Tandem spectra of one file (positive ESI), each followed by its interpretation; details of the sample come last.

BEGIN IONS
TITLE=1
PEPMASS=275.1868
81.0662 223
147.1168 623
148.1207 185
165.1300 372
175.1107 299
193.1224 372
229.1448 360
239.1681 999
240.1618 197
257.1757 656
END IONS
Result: Best ion formula, uncertain: C14H27O5+. This scan alone may not settle the call. Retention time: 283 s.

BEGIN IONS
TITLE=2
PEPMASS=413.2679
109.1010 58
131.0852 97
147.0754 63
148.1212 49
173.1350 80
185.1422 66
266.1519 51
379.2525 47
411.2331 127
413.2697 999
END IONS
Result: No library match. No formula scored well. Small ions: 147.0754 C5H11N2O3+, 131.0852 C10H11+, 109.1010 C8H13+. Retention time: 284 s.

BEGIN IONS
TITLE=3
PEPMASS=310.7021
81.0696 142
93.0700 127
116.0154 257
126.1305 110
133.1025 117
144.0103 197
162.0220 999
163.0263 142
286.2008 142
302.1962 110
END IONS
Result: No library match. No formula scored well. Small ions: 93.0700 C7H9+, 81.0696 C6H9+. Retention time: 284 s.

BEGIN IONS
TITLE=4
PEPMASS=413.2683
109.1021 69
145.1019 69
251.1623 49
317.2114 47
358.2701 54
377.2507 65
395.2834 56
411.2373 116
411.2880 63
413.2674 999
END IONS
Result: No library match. No formula scored well. Small ions: 145.1019 C11H13+, 109.1021 C8H13+. Retention time: 285 s.

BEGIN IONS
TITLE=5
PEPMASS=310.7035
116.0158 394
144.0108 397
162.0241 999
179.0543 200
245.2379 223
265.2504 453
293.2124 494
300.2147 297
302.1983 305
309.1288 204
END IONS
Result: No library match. No formula scored well. Retention time: 285 s.

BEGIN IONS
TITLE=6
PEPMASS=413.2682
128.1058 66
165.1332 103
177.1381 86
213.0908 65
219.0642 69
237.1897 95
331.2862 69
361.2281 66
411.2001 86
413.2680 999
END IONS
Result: Best ion formula, uncertain: C24H38NaO4+. This scan alone may not settle the call. Retention time: 286 s.

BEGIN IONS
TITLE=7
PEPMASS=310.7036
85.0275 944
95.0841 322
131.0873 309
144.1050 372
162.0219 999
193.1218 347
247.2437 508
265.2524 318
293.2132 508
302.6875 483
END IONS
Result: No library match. No formula scored well. Retention time: 286 s.

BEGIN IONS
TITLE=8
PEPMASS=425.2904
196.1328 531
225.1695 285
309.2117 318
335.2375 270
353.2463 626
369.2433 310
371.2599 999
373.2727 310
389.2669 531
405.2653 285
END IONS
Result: The ion is C24H41O6+. Retention time: 286 s.

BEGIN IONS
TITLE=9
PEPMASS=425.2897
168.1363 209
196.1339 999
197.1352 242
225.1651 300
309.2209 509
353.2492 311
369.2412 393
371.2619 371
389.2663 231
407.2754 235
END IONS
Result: Best ion formula, uncertain: C24H41O6+. Retention time: 288 s.

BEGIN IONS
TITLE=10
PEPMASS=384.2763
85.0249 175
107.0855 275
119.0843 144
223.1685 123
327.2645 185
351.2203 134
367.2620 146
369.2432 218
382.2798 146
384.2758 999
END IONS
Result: Best ion formula, uncertain: C21H38NO5+. Retention time: 288 s.

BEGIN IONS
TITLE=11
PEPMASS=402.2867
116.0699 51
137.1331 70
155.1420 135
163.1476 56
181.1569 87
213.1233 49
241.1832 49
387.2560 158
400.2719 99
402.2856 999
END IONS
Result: Best ion formula, uncertain: C21H40NO6+. This scan alone may not settle the call. Retention time: 289 s.

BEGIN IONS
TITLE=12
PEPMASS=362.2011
111.0444 278 C6H7O2+
122.0269 690 C3H8NO2S+
145.1007 166 C11H13+
157.1032 280
205.1587 134 C14H21O+
223.1720 361
241.1797 999 C14H25O3+
343.1952 160
360.2204 130
360.2635 209
END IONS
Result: Best ion formula, uncertain: C17H32NO5S+. Retention time: 290 s.
Ranked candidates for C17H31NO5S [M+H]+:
O=C(O)CCCCCCCCCCCCC(=O)NC(CS)C(=O)O (in silico): 11%
something else: 89%

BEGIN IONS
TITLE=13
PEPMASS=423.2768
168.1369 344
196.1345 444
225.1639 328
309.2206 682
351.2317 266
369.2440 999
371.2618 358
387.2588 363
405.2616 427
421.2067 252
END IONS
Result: Best ion formula, uncertain: C24H39O6+. Retention time: 290 s.

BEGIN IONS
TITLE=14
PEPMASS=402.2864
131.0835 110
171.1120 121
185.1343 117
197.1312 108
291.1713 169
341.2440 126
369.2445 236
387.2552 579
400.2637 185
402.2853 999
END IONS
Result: Best ion formula, uncertain: C21H40NO6+. This scan alone may not settle the call. Much of the strong signal is not assigned to this ion. Retention time: 291 s.

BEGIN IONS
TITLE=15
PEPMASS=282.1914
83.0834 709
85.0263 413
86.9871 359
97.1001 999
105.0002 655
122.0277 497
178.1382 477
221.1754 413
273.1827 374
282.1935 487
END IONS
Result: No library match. No formula scored well. Small ions: 97.1001 C7H13+. Retention time: 292 s.

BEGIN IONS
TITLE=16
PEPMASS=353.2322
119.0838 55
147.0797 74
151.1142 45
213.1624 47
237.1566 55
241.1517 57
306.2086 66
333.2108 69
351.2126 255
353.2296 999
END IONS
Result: Best ion formula, uncertain: C20H33O5+. This scan alone may not settle the call. Retention time: 292 s.

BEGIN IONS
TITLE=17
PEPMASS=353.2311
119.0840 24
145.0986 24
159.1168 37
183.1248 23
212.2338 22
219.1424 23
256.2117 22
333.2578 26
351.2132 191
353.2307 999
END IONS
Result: Best ion formula, uncertain: C20H33O5+. This scan alone may not settle the call. Retention time: 293 s.

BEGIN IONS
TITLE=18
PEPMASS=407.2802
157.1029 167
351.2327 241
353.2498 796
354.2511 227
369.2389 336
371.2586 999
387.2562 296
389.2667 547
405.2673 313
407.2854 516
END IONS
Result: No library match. Formula candidates: C24H39O5+ (55% of fragment height). If C24H39O5+: fragments: 389.2667 C24H37O4+, 371.2586 C24H35O3+, 353.2498 C24H33O2+. Neutral losses: 2 H2O to 371.2586. Retention time: 293 s.

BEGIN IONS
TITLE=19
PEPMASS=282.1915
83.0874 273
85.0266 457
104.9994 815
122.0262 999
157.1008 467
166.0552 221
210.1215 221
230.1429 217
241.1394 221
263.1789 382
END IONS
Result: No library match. No formula scored well. Retention time: 293 s.

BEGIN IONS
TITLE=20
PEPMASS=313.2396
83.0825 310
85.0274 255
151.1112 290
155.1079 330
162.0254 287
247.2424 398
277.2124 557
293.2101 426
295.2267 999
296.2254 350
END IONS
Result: The ion is C18H33O4+. This scan alone may not settle the call. Much of the strong signal is not assigned to this ion. Retention time: 294 s.

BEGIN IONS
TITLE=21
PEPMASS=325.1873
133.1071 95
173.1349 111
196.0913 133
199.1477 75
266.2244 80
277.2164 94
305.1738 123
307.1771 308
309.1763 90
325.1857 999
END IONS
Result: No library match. No formula scored well. Neutral losses: H2O to 307.1771. Retention time: 294 s.

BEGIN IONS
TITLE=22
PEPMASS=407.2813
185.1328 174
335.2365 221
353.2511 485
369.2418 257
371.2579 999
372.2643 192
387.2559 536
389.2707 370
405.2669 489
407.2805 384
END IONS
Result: The ion is C24H39O5+. This scan alone may not settle the call. Retention time: 295 s.

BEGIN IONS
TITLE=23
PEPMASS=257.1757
123.1168 166 C9H15+
142.0901 77
165.1235 87
169.1191 100
211.1329 254 C12H19O3+ loss of C2H6O
229.1172 133
229.1433 999 C12H21O4+ loss of C2H4
230.1443 280
239.1680 81
257.1759 306 C14H25O4+ precursor
END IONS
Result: Best ion formula, uncertain: C14H25O4+. Retention time: 296 s.

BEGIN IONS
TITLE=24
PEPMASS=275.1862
133.1018 121 C10H13+
147.1174 339 C11H15+
165.1225 116
175.1140 134
193.1226 227 C12H17O2+ loss of C2H10O3
211.1344 236 C12H19O3+ loss of C2H8O2
229.1448 999 C12H21O4+ loss of C2H6O
230.1470 213
239.1628 85 C14H23O3+ loss of 2 H2O
257.1736 123 C14H25O4+ loss of H2O
END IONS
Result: Likely formula C14H26O5 ([M+H]+, ion C14H27O5+). Class: Fatty Acyls. Retention time: 296 s.
Ranked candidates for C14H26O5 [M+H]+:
12-ethoxy-3-hydroxy-12-oxododecanoic acid, CCOC(=O)CCCCCCCCC(O)CC(=O)O: 21%
dimethyl 2-(3-hydroxypropyl)nonanedioate, COC(=O)CCCCCCC(CCCO)C(=O)OC: 12%
10-(2-ethoxyethoxy)-10-oxodecanoic acid, CCOCCOC(=O)CCCCCCCCC(=O)O (in silico): 3%
something else: 64%

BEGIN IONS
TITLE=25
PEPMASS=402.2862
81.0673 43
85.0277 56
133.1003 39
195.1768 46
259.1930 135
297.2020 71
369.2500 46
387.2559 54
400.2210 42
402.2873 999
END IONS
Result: Best ion formula, uncertain: C21H40NO6+. This ion alone may not settle the call. Retention time: 296 s.

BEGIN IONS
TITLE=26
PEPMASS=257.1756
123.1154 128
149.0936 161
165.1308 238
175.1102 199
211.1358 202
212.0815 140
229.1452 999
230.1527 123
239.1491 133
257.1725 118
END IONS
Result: The ion is C14H25O4+. This scan alone may not settle the call. Retention time: 296 s.

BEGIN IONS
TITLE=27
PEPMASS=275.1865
121.0988 114
147.1153 404
165.1279 112 C11H17O+
175.1134 292
193.1221 195 C12H17O2+ loss of C2H10O3
211.1354 184
229.1435 999 C12H21O4+ loss of C2H6O
239.1631 108 C14H23O3+ loss of 2 H2O
257.1750 269 C14H25O4+ loss of H2O
262.1446 119
END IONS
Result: Likely formula C14H26O5 ([M+H]+, ion C14H27O5+). This scan alone may not settle the call. Retention time: 297 s.
Ranked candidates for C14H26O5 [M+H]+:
12-ethoxy-3-hydroxy-12-oxododecanoic acid, CCOC(=O)CCCCCCCCC(O)CC(=O)O: 15%
dimethyl 2-(3-hydroxypropyl)nonanedioate, COC(=O)CCCCCCC(CCCO)C(=O)OC: 9%
something else: 76%

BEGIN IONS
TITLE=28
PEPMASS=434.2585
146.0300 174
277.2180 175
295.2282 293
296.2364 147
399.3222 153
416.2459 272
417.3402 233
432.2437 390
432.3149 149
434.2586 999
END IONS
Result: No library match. No formula scored well. Neutral losses: H2O to 416.2459. Retention time: 297 s.

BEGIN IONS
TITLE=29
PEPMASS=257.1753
98.1044 106
133.1022 106 C10H13+
147.1160 100 C11H15+
161.0966 117 C11H13O+ loss of C3H12O3
165.1237 97
166.0647 112
175.1111 198 C12H15O+ loss of C2H10O3
211.1372 180
229.1444 999 C12H21O4+ loss of C2H4
257.1746 255 C14H25O4+ precursor
END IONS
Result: Best ion formula, uncertain: C14H25O4+. Retention time: 298 s.

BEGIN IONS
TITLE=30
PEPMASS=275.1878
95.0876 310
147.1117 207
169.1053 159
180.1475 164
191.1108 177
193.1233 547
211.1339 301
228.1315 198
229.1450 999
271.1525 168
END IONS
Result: Best ion formula, uncertain: C14H27O5+. This scan alone may not settle the call. Retention time: 299 s.

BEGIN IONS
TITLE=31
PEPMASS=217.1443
97.1006 347 C7H13+
125.0951 446 C8H13O+ loss of C3H8O3
126.1020 134
153.0921 103 C9H13O2+ loss of C2H8O2
180.1411 63
181.1642 78
189.1119 94 C9H17O4+ loss of C2H4
193.1606 128
199.1317 202 C11H19O3+ loss of H2O
217.1443 999 C11H21O4+ precursor
END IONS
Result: Likely formula C11H20O4 ([M+H]+, ion C11H21O4+). Retention time: 300 s.
Ranked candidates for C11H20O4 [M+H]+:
azelaic acid monoethyl ester, CCOC(=O)CCCCCCCC(=O)O: 11%
Dimethyl azelate, COC(=O)CCCCCCCC(=O)OC: 5%
something else: 84%

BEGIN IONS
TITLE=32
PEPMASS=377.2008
81.0684 121
83.0823 157
97.1035 123
119.0866 130 C9H11+
121.1002 158 C9H13+
277.2162 441 C18H29O2+ loss of C3HClN2
359.1904 999 C21H28ClN2O+ loss of H2O
360.1960 288
375.2249 263
377.1987 366 C21H30ClN2O2+ precursor
END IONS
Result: [M+H]+ of C21H29ClN2O2; best candidate, uncertain: CNCC(O)c1ccc(Cl)c(C(=O)NCC23CC4CC(CC(C4)C2)C3)c1. Retention time: 300 s.
Ranked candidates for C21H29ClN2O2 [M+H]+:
CNCC(O)c1ccc(Cl)c(C(=O)NCC23CC4CC(CC(C4)C2)C3)c1: 54%
something else: 46%

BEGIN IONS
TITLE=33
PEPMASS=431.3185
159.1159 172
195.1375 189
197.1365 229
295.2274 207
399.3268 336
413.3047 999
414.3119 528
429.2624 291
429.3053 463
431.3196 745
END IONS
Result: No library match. No formula scored well. Retention time: 300 s.

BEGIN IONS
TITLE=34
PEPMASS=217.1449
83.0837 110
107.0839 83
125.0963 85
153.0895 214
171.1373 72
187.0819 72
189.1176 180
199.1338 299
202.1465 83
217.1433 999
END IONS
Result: Likely formula C11H20O4 ([M+H]+, ion C11H21O4+). Retention time: 302 s.

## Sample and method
Source: Mus musculus
Instrument: maXis
Preparation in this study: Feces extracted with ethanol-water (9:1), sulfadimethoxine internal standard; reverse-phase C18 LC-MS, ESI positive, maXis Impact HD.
Material: feces
Health: obese no IgA
Treatment: high-fat diet
Antibiotics: none
Genotype: Iga knockout
Extract: ethanol-water (9:1)
Strain: C57Bl/6
Time: 11 months
Method: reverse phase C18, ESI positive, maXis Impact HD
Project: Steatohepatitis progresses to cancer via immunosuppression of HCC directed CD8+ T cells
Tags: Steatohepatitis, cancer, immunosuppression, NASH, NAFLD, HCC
